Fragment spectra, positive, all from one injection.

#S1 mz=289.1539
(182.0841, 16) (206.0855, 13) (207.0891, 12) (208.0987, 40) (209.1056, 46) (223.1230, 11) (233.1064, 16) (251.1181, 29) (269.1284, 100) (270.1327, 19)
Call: Likely calcium adduct ion: CaC10H25N4O3+. Retention 3.2 min.

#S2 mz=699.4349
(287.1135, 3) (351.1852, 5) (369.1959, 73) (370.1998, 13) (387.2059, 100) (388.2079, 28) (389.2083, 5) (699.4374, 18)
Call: Formula candidates: C36H64N2O9P+ 0.09. Retention 5.3 min.

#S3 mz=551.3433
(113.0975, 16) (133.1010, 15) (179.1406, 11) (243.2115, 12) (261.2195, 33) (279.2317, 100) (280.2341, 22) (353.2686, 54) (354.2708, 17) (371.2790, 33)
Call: A weak lead: MGMG 18:1;O2, C27H50O11, [M+H]+. Retention 5.5 min.
Peak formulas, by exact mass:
371.2790 = C21H39O5+ loss of C6H12O6
353.2686 = C21H37O4+ loss of C6H14O7
279.2317 = C18H31O2+
243.2115 = C18H27+
133.1010 = C10H13+

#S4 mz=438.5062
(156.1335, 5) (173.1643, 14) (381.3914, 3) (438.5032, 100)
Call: Tentative composition C30H64N+. A better scan would help confirm this. Retention 8.8 min.

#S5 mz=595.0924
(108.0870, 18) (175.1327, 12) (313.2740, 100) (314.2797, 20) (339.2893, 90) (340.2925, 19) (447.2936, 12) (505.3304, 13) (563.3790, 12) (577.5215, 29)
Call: No annotation. Retention 11.0 min.

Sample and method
Source given for the study: food metagenome
Instrument: maXis
Material: food
Method: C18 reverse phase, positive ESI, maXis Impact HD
Extract: ethanol-water
Study: GFOP - Food - Plate1-26;28
Keywords: Food, Global FoodOmics, GFOP, Beverage
